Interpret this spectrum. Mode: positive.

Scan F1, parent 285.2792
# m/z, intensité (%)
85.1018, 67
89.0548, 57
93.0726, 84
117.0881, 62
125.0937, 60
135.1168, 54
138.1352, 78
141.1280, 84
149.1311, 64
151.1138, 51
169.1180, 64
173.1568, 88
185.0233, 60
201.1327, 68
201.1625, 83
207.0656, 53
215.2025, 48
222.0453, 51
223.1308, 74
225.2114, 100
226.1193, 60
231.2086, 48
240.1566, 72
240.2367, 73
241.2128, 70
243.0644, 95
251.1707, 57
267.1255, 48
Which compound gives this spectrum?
Low-mass fragments fit 141.1280 C9H17O+, 85.1018 C6H13+. It comes off at 6.1 min.

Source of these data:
Source: Homo sapiens
Acquired on: maXis
Preparation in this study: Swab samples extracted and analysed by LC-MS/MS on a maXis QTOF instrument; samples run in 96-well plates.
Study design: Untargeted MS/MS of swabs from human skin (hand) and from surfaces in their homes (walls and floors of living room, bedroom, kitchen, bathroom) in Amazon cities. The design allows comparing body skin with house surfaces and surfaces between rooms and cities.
Sample metadata: material: skin of right hand
Data set: Amazon skin and environmental samples
